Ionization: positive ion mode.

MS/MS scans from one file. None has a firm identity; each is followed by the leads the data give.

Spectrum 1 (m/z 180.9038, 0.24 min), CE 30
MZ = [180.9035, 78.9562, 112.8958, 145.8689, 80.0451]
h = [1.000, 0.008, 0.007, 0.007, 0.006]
Likely inorganic or metal-containing ion. Confidence 0.65.

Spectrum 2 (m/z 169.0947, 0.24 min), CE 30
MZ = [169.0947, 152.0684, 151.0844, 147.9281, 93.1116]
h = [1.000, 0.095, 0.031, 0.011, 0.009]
Likely formula C6H14N2O2 ([M+Na]+, ion C6H14N2NaO2+). Confidence 0.88.
Peak assignments: 169.0947 C6H14N2NaO2+ (precursor) | 152.0684 C6H11NNaO2+ (NH3 lost) | 151.0844 C6H12N2NaO+ (H2O lost)

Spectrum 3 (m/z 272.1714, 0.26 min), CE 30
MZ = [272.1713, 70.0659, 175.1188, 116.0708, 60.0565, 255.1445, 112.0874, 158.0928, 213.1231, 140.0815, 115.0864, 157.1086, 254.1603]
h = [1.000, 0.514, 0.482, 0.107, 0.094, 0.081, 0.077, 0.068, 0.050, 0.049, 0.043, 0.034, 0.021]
[M+H]+ of C11H21N5O3; a weak lead is Prolylarginine, N=C(N)NCCCC(NC(=O)C1CCCN1)C(=O)O or something close to it. Likely class: Carboxylic acids and derivatives. Confidence 0.62.
Peak assignments: 272.1713 C11H22N5O3+ (precursor) | 213.1231 C10H17N2O3+ (CH5N3 lost) | 175.1188 C6H15N4O2+ (C5H7NO lost) | 158.0928 C6H12N3O2+ | 157.1086 C6H13N4O+ | 140.0815 C6H10N3O+ | 116.0708 C5H10NO2+ | 115.0864 C5H11N2O+ | 112.0874 C5H10N3+ | 70.0659 C4H8N+
Structure candidates for C11H21N5O3 [M+H]+, most likely first: Prolylarginine, N=C(N)NCCCC(NC(=O)C1CCCN1)C(=O)O (0.62) | other (0.38)

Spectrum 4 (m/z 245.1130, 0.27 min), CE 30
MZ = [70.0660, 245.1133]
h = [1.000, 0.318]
Likely Prolylglutamic acid, O=C(O)CCC(NC(=O)C1CCCN1)C(=O)O or a close isomer (C10H16N2O5, [M+H]+). Likely class: Carboxylic acids and derivatives. Confidence 0.80.
Peak assignments: 245.1133 C10H17N2O5+ (precursor) | 70.0660 C4H8N+
Structure candidates for C10H16N2O5 [M+H]+, most likely first: Prolylglutamic acid, O=C(O)CCC(NC(=O)C1CCCN1)C(=O)O (0.80) | other (0.20)

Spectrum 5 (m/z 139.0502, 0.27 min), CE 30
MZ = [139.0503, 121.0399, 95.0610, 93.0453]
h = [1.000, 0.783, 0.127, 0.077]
Likely Urocanic acid, O=C(O)C=Cc1cnc[nH]1 (C6H6N2O2, [M+H]+). Likely class: Azoles. Confidence 0.81.
Peak assignments: 139.0503 C6H7N2O2+ (precursor) | 121.0399 C6H5N2O+ (H2O lost) | 95.0610 C5H7N2+ (CO2 lost) | 93.0453 C5H5N2+ (CH2O2 lost)
Structure candidates for C6H6N2O2 [M+H]+, most likely first: Urocanic acid, O=C(O)C=Cc1cnc[nH]1 (0.81) | other (0.19)

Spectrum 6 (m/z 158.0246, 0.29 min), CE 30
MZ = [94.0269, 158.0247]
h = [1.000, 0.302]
Tentative composition C4H9NNaO2S+. Confidence 0.76.
Peak assignments: 158.0247 C4H9NNaO2S+ (precursor) | 94.0269 C3H5NNaO+ (CH4OS lost)

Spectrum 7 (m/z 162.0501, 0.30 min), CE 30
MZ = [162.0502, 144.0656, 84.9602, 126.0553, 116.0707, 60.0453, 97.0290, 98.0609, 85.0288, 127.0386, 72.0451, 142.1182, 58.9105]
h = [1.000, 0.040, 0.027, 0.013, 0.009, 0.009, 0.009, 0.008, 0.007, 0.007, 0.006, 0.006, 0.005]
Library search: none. Formula: undetermined.

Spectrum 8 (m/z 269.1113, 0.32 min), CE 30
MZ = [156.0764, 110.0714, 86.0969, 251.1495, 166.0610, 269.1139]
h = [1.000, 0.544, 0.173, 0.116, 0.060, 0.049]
[M+Na]+ of C10H18N2O5; a weak lead is Val-Glu, CC(C)C(N)C(=O)NC(CCC(=O)O)C(=O)O or something close to it. This ion alone may not settle the call. Confidence 0.62.
Peak assignments: 269.1139 C10H18N2NaO5+ (precursor) | 86.0969 C5H12N+

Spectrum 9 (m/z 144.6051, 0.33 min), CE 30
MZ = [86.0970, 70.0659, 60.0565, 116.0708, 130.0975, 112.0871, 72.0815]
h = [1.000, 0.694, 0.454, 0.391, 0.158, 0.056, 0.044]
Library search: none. Formula: undetermined.

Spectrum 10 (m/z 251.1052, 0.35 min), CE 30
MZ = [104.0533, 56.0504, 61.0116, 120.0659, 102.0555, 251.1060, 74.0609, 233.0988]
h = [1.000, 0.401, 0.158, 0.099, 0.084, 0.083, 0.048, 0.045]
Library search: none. Formula: undetermined. Small ions: 120.0659 C4H10NO3+, 102.0555 C4H8NO2+.

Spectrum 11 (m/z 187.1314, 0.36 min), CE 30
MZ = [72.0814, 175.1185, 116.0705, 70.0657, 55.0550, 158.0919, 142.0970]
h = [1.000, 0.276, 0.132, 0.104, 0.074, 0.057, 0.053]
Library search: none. Formula: undetermined. Small ions: 116.0705 C5H10NO2+.

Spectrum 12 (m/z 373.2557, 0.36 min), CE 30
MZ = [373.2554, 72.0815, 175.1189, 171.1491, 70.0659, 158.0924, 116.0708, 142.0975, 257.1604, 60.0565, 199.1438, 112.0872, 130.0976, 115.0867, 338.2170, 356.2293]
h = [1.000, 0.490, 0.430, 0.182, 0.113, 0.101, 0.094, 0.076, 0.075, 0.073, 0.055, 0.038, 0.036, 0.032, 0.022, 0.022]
[M+H]+ of C16H32N6O4; a weak lead is Val-Val-Arg, CC(C)C(N)C(=O)NC(C(=O)NC(CCCN=C(N)N)C(=O)O)C(C)C or something close to it. Likely class: Polypeptides. Confidence 0.57.
Peak assignments: 373.2554 C16H33N6O4+ (precursor) | 356.2293 C16H30N5O4+ (NH3 lost) | 257.1604 C11H21N4O3+ | 199.1438 C10H19N2O2+ | 175.1189 C6H15N4O2+ | 171.1491 C9H19N2O+ | 158.0924 C6H12N3O2+ | 142.0975 C6H12N3O+ | 130.0976 C5H12N3O+ | 116.0708 C5H10NO2+ | 115.0867 C5H11N2O+ | 112.0872 C5H10N3+ | 72.0815 C4H10N+ | 70.0659 C4H8N+
Structure candidates for C16H32N6O4 [M+H]+, most likely first: Val-Val-Arg, CC(C)C(N)C(=O)NC(C(=O)NC(CCCN=C(N)N)C(=O)O)C(C)C (0.57) | other (0.43)

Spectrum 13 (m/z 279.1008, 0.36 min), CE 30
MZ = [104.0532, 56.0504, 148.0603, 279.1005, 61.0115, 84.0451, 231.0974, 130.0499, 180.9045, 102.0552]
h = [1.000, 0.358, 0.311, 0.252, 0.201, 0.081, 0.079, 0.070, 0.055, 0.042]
[M+H]+ of C10H18N2O5S; a weak lead is Met-Glu, CSCCC(N)C(=O)NC(CCC(=O)O)C(=O)O or something close to it. Confidence 0.60.
Peak assignments: 279.1005 C10H19N2O5S+ (precursor) | 231.0974 C9H15N2O5+ (CH4S lost) | 148.0603 C5H10NO4+ | 130.0499 C5H8NO3+ | 104.0532 C4H10NS+ | 102.0552 C4H8NO2+ | 84.0451 C4H6NO+ | 61.0115 C2H5S+ | 56.0504 C3H6N+
Structure candidates for C10H18N2O5S [M+H]+, most likely first: Met-Glu, CSCCC(N)C(=O)NC(CCC(=O)O)C(=O)O (0.60) | other (0.40)

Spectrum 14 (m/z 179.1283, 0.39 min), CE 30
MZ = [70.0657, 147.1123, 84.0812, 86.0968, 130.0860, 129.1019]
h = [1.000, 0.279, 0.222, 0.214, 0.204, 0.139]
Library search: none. Formula: undetermined. Small ions: 86.0968 C5H12N+, 84.0812 C5H10N+, 70.0657 C4H8N+. Possible markers: 86.0968 (leucine or isoleucine immonium), 84.0812 (lysine or pipecolate immonium), 70.0657 (proline immonium).

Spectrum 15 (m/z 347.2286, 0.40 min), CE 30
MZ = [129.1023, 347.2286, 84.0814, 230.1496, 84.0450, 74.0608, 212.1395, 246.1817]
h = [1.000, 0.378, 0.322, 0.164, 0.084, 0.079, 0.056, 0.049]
[M+H]+ of C15H30N4O5; a weak lead is Thr-Lys-Val, CC(C)C(NC(=O)C(CCCCN)NC(=O)C(N)C(C)O)C(=O)O or something close to it. Likely class: Polypeptides. Confidence 0.52.
Peak assignments: 347.2286 C15H31N4O5+ (precursor) | 246.1817 C11H24N3O3+ | 230.1496 C10H20N3O3+ | 212.1395 C10H18N3O2+ | 129.1023 C6H13N2O+ | 84.0814 C5H10N+ | 84.0450 C4H6NO+ | 74.0608 C3H8NO+
Structure candidates for C15H30N4O5 [M+H]+, most likely first: Thr-Lys-Val, CC(C)C(NC(=O)C(CCCCN)NC(=O)C(N)C(C)O)C(=O)O (0.42) | other (0.58)

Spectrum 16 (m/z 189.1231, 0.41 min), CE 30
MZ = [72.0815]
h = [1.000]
The ion is C8H17N2O3+. Possibly formed in the source. Confidence 0.99.
Peak assignments: 72.0815 C4H10N+
